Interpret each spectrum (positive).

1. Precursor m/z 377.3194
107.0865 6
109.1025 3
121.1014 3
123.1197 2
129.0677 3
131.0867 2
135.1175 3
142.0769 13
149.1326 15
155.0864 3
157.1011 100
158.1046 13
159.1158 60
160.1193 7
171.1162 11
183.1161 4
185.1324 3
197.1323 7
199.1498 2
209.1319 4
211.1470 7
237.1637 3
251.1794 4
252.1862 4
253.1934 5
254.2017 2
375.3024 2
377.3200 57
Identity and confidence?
Tentative composition C28H41+. Estimated probability 0.75. Eluted at 8.1 min.
Annotated peaks: 142.0769: C11H10+• | 149.1326: C11H17+ | 157.1011: C12H13+ | 159.1158: C12H15+ | 171.1162: C13H15+ | 197.1323: C15H17+ | 209.1319: C16H17+ | 211.1470: C16H19+ | 377.3200: C28H41+ precursor

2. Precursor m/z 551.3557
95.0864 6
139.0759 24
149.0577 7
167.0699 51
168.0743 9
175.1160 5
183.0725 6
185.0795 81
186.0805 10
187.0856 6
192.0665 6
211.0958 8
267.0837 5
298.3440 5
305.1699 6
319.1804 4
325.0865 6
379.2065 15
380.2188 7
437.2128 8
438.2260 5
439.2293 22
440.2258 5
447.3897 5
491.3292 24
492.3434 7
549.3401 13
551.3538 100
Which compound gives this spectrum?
Small ions: 139.0759 C8H11O2+. Formula: undetermined. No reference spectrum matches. Eluted at 8.1 min.

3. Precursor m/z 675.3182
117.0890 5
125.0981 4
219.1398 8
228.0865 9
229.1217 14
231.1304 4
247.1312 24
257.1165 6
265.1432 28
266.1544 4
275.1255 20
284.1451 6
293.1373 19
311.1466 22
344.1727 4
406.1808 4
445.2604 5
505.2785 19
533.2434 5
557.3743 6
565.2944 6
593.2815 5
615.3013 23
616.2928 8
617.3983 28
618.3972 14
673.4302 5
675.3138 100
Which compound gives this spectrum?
Tentative composition C40H43N4O6+. This scan alone may not settle the call. Estimated probability 0.70. Eluted at 8.1 min.
Annotated peaks: 228.0865: C10H14NO5+ | 229.1217: C15H17O2+ | 247.1312: C13H17N3O2+• | 257.1165: C16H17O3+ | 266.1544: C18H20NO+ | 275.1255: C14H17N3O3+• | 293.1373: C16H21O5+ | 311.1466: C14H21N3O5+• | 344.1727: C19H24N2O4+• | 406.1808: C28H24NO2+ | 505.2785: C29H37N4O4+ | 533.2434: C34H33N2O4+ | 616.2928: C39H40N2O5+• | 675.3138: C40H43N4O6+ precursor

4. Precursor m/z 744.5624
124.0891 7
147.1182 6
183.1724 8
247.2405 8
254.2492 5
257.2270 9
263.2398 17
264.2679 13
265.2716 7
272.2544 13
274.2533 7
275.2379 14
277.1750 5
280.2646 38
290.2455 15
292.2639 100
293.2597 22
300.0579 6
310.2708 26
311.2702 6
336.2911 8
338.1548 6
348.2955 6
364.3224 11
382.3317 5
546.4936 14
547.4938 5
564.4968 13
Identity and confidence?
Probably HexCer 35:2;O4, C41H77NO10, as [M+H]+. This scan alone may not settle the call. Estimated probability 0.70. Eluted at 8.2 min.
Annotated peaks: 247.2405: C18H31+ | 257.2270: C19H29+ | 264.2679: C18H34N+ | 274.2533: C19H32N+ | 275.2379: C19H31O+ | 280.2646: C18H34NO+ | 292.2639: C19H34NO+ | 336.2911: C21H38NO2+ | 364.3224: C23H42NO2+ | 382.3317: C23H44NO3+ | 547.4938: C32H67O6+ | 564.4968: C35H66NO4+

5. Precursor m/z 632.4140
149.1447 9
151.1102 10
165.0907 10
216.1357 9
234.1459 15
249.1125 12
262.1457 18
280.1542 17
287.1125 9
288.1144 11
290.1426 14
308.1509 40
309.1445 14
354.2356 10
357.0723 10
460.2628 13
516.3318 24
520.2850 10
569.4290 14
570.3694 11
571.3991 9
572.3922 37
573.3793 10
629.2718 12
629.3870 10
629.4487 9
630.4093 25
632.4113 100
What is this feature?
Tentative composition C36H58NO8+. This scan alone may not settle the call. Eluted at 8.2 min.

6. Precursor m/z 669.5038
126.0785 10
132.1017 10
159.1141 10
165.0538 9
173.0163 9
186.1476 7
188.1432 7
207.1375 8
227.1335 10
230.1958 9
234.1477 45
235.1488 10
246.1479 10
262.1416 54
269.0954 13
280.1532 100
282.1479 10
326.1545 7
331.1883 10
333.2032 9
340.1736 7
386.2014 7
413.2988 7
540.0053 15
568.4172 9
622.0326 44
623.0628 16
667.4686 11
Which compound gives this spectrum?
Small ions: 132.1017 C6H14NO2+. Candidate ion formulas, none certain: C37H69N2O8+ (score 0.26, explains 63%). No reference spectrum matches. Eluted at 8.3 min.

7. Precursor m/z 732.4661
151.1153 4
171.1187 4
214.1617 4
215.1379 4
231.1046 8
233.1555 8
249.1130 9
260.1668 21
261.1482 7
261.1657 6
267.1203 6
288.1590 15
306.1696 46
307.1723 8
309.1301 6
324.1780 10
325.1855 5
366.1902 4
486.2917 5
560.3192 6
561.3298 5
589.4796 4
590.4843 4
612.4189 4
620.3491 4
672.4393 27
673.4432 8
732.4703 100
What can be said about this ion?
Formula: undetermined. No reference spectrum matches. Eluted at 8.3 min.

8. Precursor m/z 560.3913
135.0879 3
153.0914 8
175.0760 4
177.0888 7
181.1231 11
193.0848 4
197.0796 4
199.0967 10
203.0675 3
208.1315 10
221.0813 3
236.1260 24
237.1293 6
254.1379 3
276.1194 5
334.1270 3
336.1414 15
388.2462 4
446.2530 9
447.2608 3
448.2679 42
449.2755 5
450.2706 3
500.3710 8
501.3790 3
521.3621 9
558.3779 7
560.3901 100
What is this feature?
Likely formula C31H55NO6 ([M+Na]+, ion C31H55NNaO6+). This scan alone may not settle the call. Estimated probability 0.78. Eluted at 8.3 min.
Annotated peaks: 153.0914: C9H13O2+ | 175.0760: C11H11O2+ | 177.0888: C9H14NaO2+ | 181.1231: C11H17O2+ | 193.0848: C11H13O3+ | 199.0967: C10H15O4+ | 203.0675: C10H12NaO3+ | 208.1315: C10H19NNaO2+ | 221.0813: C12H13O4+ | 236.1260: C11H19NNaO3+ | 254.1379: C13H20NO4+ | 276.1194: C13H19NNaO4+ | 334.1270: C15H21NNaO6+ | 336.1414: C15H23NNaO6+ | 388.2462: C21H35NNaO4+ | 446.2530: C23H37NNaO6+ | 448.2679: C23H39NNaO6+ | 449.2755: C23H40NNaO6+• | 500.3710: C29H51NNaO4+ loss of C2H4O2 | 560.3901: C31H55NNaO6+ precursor

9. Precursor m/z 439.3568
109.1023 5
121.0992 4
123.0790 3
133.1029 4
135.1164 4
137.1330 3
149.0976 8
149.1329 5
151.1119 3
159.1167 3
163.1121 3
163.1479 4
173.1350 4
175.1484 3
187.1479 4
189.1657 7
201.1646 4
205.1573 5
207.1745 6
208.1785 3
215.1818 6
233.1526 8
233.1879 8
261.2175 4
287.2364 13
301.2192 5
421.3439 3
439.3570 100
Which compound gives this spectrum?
The ion is C30H47O2+. This scan alone may not settle the call. Eluted at 8.3 min.

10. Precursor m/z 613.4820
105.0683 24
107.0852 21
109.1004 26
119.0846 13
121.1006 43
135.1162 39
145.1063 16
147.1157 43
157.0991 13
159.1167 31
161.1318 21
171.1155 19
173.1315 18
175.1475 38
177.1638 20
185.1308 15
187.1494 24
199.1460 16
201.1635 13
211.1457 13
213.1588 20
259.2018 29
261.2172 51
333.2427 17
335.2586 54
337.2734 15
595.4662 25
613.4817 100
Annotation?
Likely formula C39H64O5 ([M+H]+, ion C39H65O5+). Eluted at 8.3 min.

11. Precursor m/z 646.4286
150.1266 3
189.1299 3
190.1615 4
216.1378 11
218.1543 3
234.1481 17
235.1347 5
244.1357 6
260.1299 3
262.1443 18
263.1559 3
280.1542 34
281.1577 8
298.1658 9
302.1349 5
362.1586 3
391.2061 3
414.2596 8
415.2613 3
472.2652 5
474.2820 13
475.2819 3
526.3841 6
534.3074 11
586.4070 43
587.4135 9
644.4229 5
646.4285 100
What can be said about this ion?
Tentative composition C35H61NNaO8+. Estimated probability 0.69. Eluted at 8.3 min.
Annotated peaks: 216.1378: C14H18NO+ | 218.1543: C14H20NO+ | 234.1481: C14H20NO2+ | 235.1347: C17H17N+• | 262.1443: C15H20NO3+ | 280.1542: C15H22NO4+ | 298.1658: C15H24NO5+ | 302.1349: C15H21NNaO4+ | 362.1586: C17H25NNaO6+ | 414.2596: C23H37NNaO4+ | 472.2652: C25H39NNaO6+ | 474.2820: C25H41NNaO6+ | 586.4070: C33H57NNaO6+ loss of C2H4O2 | 587.4135: C33H58NNaO6+•

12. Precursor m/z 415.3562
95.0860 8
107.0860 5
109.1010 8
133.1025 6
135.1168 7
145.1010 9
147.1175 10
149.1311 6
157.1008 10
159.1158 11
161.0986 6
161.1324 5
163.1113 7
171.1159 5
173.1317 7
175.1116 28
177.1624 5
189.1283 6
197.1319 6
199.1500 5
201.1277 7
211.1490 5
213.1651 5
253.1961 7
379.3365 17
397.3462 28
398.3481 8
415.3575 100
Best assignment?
Likely formula C28H46O2 ([M+H]+, ion C28H47O2+). Likely class: Steroids and steroid derivatives. Estimated probability 0.83. Eluted at 8.4 min.
Annotated peaks: 95.0860: C7H11+ | 107.0860: C8H11+ | 109.1010: C8H13+ | 135.1168: C10H15+ | 145.1010: C11H13+ | 147.1175: C11H15+ | 157.1008: C12H13+ | 159.1158: C12H15+ | 161.1324: C12H17+ | 163.1113: C11H15O+ | 171.1159: C13H15+ | 173.1317: C13H17+ | 175.1116: C12H15O+ | 197.1319: C15H17+ | 201.1277: C14H17O+ | 211.1490: C16H19+ | 379.3365: C28H43+ loss of 2 H2O | 397.3462: C28H45O+ loss of H2O | 415.3575: C28H47O2+ precursor
Candidates for C28H46O2 [M+H]+, with the chance of each: CC(C)C(C)CCC(C)C1CCC2C3C(C=O)=C4CC(O)CCC4(C)C3CCC12C, p=0.17 | 7-Ketocampesterol, CC(C)C(C)CCC(C)C1CCC2C3C(=O)C=C4CC(O)CCC4(C)C3CCC12C, p=0.12 | CCC(CCCC1CCC2C3C(=O)C=C4CC(O)CCC4(C)C3CCC12C)C(C)C, p=0.03 | not listed, p=0.68

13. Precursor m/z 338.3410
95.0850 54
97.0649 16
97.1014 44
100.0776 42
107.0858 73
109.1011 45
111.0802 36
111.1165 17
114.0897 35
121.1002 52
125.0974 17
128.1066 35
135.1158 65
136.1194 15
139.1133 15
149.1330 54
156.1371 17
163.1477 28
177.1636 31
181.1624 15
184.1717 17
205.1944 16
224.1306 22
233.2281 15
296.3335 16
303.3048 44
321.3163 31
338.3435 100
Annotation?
Likely formula C22H43NO ([M+H]+, ion C22H44NO+). Likely class: Fatty Acyls. Estimated probability 0.96. Eluted at 8.4 min.
Annotated peaks: 95.0850: C7H11+ | 97.0649: C6H9O+ | 97.1014: C7H13+ | 107.0858: C8H11+ | 109.1011: C8H13+ | 111.0802: C7H11O+ | 111.1165: C8H15+ | 121.1002: C9H13+ | 128.1066: C7H14NO+ | 135.1158: C10H15+ | 149.1330: C11H17+ | 163.1477: C12H19+ | 177.1636: C13H21+ | 303.3048: C22H39+ loss of H2O + NH3 | 321.3163: C22H41O+ loss of NH3 | 338.3435: C22H44NO+ precursor

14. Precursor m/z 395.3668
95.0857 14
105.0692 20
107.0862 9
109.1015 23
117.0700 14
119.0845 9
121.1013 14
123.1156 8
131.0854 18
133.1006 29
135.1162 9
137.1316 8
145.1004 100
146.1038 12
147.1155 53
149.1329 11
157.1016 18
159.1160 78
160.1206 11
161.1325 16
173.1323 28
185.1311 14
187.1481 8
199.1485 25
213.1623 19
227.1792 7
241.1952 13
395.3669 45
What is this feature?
Tentative composition C29H47+. Likely class: Steroids and steroid derivatives. Estimated probability 0.88. Eluted at 8.4 min.
Annotated peaks: 95.0857: C7H11+ | 105.0692: C8H9+ | 107.0862: C8H11+ | 109.1015: C8H13+ | 117.0700: C9H9+ | 119.0845: C9H11+ | 121.1013: C9H13+ | 131.0854: C10H11+ | 133.1006: C10H13+ | 135.1162: C10H15+ | 137.1316: C10H17+ | 145.1004: C11H13+ | 149.1329: C11H17+ | 157.1016: C12H13+ | 159.1160: C12H15+ | 161.1325: C12H17+ | 173.1323: C13H17+ | 187.1481: C14H19+ | 199.1485: C15H19+ | 227.1792: C17H23+ | 241.1952: C18H25+ | 395.3669: C29H47+ precursor
Candidates, with the chance of each: Ikshusterol, CCC(CCC(C)C1CCC2C3C(O)C=C4CC(O)CCC4(C)C3CCC12C)C(C)C as [M+H-2H2O]+, p=0.19 | Stigmast-4-ene-3,6-diol, CCC(CCC(C)C1CCC2C3CC(O)C4=CC(O)CCC4(C)C3CCC12C)C(C)C as [M+H-2H2O]+, p=0.04 | CCC(CCC(C)C1CCC2C3C=CC4=CC=CCC4(C)C3CCC12C)C(C)C as [M+H]+, p=0.04 | not listed, p=0.73

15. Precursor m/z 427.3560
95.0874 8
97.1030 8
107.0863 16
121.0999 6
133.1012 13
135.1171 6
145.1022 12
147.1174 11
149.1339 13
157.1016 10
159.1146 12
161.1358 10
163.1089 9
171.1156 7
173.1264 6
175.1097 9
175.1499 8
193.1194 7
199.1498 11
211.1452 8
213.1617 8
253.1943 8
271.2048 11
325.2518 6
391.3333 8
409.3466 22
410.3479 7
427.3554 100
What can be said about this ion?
The ion is C29H47O2+. Eluted at 8.5 min.

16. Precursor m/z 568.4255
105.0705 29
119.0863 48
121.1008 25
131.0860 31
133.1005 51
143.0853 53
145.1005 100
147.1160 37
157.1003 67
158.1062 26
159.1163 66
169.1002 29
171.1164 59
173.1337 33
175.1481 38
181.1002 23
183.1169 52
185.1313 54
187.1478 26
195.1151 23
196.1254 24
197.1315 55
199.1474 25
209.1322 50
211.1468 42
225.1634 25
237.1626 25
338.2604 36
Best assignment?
Small ions: 171.1164 C13H15+, 169.1002 C13H13+, 159.1163 C12H15+, 157.1003 C12H13+, 147.1160 C11H15+, 145.1005 C11H13+, 143.0853 C11H11+, 133.1005 C10H13+, 131.0860 C10H11+, 121.1008 C9H13+, 119.0863 C9H11+, 105.0705 C8H9+. Candidate ion formulas, none certain: C38H54N3O+ (score 0.13, explains 87%). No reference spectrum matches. Eluted at 8.5 min.

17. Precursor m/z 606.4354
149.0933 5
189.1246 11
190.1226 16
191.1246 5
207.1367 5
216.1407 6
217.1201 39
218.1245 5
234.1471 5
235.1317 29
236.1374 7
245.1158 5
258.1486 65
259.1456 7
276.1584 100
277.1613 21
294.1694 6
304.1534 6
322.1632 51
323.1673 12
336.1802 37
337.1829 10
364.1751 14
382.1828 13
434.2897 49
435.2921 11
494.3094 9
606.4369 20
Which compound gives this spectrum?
Tentative composition C35H60NO7+. This scan alone may not settle the call. Estimated probability 0.70. Eluted at 8.5 min.
Annotated peaks: 190.1226: C12H16NO+ | 207.1367: C13H19O2+ | 235.1317: C14H19O3+ | 245.1158: C15H17O3+ | 258.1486: C16H20NO2+ | 276.1584: C16H22NO3+ | 294.1694: C16H24NO4+ | 304.1534: C17H22NO4+ | 322.1632: C17H24NO5+ | 336.1802: C18H26NO5+ | 364.1751: C19H26NO6+ | 434.2897: C25H40NO5+ | 494.3094: C27H44NO7+ | 606.4369: C35H60NO7+ precursor

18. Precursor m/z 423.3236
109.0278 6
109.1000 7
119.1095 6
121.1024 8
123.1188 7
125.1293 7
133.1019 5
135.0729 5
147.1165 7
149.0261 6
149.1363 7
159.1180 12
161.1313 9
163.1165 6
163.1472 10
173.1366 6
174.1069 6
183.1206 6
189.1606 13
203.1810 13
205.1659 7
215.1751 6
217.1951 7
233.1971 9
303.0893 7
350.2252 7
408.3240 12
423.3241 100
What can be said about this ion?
The ion is C27H44NaO2+. Another ion of the same compound would help confirm this. Eluted at 8.6 min.

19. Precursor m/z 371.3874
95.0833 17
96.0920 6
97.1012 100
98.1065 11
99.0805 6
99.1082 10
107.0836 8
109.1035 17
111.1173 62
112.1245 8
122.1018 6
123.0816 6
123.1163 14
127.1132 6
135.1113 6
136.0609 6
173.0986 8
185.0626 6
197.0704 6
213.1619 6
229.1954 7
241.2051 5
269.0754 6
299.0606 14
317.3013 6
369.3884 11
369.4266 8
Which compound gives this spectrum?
Small ions: 123.1163 C9H15+, 111.1173 C8H15+, 99.0805 C6H11O+, 97.1012 C7H13+. Candidate ion formulas, none certain: C24H51O2+ (score 0.33, explains 34%). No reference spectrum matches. Eluted at 8.6 min.

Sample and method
Species: Atta texana
MS platform: maXis
Run details: method: C18 reversed phase LC, maXis Q-TOF, ESI positive; extract: dichloromethane-methanol (2:1); setting: fungus garden layer A; material: fungus garden
Dataset: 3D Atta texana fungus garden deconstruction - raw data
